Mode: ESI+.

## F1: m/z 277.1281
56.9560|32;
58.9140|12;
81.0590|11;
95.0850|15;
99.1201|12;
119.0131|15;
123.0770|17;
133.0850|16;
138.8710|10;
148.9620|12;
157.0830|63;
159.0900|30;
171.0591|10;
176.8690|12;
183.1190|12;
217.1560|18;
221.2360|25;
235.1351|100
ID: Tentative composition C12H21O7+. Much of the strong signal is not assigned to this ion. Eluted at 61 s.

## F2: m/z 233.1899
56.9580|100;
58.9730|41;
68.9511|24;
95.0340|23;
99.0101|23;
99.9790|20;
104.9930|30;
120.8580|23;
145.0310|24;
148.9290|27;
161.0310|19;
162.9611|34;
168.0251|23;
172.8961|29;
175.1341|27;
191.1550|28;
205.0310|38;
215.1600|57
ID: Formula: undetermined. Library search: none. Eluted at 62 s.

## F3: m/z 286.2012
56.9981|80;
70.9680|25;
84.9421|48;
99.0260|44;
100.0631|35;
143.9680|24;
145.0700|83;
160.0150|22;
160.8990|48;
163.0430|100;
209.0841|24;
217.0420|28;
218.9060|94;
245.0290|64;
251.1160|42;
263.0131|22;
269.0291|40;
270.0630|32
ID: Formula: undetermined. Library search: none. Eluted at 62 s.

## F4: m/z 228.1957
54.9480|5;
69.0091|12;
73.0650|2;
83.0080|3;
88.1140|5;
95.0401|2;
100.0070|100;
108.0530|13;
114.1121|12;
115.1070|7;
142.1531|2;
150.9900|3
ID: Tentative composition C13H26NO2+. Much of the strong signal is not assigned to this ion. Eluted at 62 s.

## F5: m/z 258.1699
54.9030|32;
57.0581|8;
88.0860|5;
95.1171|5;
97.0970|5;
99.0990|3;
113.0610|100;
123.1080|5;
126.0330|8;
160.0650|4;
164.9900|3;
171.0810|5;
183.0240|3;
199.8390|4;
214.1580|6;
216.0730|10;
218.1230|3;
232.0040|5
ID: Tentative composition C13H24NO4+. Eluted at 62 s.

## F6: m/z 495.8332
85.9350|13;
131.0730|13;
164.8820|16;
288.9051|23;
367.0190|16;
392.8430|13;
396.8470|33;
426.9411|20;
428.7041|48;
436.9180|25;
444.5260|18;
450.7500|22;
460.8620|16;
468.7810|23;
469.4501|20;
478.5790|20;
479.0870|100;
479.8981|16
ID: Reads as inorganic or metal-containing ion. Estimated probability 0.65. Eluted at 62 s.

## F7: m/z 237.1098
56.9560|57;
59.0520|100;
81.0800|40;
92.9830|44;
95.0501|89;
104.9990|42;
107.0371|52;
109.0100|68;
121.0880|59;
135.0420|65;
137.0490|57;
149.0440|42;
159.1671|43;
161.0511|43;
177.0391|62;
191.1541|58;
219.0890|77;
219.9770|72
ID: Formula: undetermined. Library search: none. Eluted at 64 s.

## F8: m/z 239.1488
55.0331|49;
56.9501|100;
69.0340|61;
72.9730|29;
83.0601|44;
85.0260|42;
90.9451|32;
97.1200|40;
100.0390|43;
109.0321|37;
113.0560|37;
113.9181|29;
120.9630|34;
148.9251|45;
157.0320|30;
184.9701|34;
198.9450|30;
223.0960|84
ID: Formula: undetermined. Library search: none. Eluted at 65 s.

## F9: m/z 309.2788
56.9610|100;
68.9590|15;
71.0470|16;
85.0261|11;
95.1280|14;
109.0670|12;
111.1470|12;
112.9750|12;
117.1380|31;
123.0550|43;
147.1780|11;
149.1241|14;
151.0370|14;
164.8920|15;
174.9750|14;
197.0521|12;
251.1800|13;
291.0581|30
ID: Formula: undetermined. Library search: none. Eluted at 65 s.

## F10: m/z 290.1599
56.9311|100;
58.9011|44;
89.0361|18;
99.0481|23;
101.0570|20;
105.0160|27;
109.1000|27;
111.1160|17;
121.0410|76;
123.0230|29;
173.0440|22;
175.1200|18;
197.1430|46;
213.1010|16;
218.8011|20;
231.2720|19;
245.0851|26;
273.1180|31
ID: Formula: undetermined. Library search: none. Eluted at 66 s.

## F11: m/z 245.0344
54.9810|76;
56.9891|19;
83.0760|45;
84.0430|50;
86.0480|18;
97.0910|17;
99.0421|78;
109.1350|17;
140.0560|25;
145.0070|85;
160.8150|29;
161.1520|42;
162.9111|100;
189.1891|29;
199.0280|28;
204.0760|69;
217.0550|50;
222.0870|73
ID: Precursor loses CH2O2 to 199.0280. Formula: undetermined. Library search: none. Eluted at 68 s.

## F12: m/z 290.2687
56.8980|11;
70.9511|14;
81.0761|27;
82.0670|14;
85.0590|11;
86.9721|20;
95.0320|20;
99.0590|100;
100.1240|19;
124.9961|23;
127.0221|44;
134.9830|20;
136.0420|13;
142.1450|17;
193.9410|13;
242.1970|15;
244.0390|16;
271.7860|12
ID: Formula: undetermined. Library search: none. Eluted at 68 s.

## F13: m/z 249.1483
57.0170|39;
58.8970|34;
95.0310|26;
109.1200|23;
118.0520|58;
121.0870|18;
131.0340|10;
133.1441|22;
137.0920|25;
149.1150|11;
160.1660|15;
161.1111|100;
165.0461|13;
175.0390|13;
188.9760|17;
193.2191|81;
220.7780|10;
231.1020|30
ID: Tentative composition C15H21O3+. Much of the strong signal is not assigned to this ion. Eluted at 68 s.

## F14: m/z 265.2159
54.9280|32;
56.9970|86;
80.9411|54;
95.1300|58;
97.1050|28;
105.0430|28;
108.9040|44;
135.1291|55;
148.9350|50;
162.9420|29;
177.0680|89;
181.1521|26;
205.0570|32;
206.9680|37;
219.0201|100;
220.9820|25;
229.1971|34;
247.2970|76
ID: Formula: undetermined. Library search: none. Eluted at 68 s.

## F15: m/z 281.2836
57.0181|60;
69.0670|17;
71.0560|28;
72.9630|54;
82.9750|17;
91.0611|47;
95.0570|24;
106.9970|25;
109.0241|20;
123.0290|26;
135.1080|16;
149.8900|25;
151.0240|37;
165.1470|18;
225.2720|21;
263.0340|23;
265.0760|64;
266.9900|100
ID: Formula: undetermined. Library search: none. Eluted at 69 s.

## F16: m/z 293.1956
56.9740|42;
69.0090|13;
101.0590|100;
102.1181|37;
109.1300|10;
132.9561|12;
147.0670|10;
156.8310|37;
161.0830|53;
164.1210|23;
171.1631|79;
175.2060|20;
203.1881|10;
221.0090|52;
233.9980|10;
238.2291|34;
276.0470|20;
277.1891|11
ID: Tentative composition C14H29O6+. Much of the strong signal is not assigned to this ion. Eluted at 69 s.

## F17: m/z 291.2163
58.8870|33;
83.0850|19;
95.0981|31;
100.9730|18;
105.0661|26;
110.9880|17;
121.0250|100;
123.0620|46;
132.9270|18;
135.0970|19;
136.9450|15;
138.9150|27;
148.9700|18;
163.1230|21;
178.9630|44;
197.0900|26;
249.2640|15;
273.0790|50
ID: Formula: undetermined. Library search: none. Eluted at 69 s.

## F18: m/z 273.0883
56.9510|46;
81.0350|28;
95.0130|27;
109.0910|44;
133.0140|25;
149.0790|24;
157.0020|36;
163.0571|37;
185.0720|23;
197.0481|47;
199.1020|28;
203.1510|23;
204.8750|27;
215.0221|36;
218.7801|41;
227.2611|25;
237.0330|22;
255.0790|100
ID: Formula: undetermined. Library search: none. Eluted at 69 s.

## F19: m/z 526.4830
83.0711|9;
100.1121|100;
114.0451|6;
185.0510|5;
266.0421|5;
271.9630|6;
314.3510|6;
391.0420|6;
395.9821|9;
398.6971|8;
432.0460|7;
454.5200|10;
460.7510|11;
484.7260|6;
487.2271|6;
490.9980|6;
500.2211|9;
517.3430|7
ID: Tentative composition C32H64NO4+. Estimated probability 0.82. Eluted at 69 s.

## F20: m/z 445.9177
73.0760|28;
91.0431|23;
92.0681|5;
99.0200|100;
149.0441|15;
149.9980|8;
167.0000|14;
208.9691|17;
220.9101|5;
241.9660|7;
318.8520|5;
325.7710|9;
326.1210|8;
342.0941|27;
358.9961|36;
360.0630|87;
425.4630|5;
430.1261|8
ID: Formula: undetermined. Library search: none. Eluted at 69 s.

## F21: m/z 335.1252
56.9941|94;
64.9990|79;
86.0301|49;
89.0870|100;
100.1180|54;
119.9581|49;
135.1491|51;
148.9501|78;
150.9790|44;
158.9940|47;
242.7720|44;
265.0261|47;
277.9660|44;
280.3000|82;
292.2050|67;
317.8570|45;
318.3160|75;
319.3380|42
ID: Tentative composition C19H20NaO4+. Much of the strong signal is not assigned to this ion. Eluted at 69 s.

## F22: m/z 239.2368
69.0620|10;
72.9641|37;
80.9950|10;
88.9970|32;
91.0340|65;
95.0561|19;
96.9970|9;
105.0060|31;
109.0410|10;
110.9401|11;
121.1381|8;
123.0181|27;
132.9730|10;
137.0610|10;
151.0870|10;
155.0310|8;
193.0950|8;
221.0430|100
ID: Formula: undetermined. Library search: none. Eluted at 70 s.

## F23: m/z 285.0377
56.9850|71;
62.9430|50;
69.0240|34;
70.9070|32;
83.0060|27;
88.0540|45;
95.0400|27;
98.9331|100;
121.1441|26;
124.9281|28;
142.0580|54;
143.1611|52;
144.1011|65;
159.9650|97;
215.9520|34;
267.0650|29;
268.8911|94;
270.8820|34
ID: Formula: undetermined. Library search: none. Eluted at 70 s.

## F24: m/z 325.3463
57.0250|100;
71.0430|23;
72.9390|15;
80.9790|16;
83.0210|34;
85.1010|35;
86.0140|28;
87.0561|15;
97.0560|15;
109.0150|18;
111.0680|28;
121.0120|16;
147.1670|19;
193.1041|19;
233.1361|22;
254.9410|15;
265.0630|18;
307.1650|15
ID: Formula: undetermined. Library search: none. Eluted at 72 s.

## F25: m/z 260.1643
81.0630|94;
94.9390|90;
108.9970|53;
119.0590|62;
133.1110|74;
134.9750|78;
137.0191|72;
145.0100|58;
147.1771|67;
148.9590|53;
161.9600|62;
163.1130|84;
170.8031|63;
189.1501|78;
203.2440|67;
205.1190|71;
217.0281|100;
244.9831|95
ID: Tentative composition C16H22NO2+. Much of the strong signal is not assigned to this ion. Eluted at 72 s.

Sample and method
Organism or sample type: Homo sapiens
Instrument: Orbitrap Eclipse
Material: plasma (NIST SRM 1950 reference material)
Method: MS/MS in quadrupole linear ion trap
Study: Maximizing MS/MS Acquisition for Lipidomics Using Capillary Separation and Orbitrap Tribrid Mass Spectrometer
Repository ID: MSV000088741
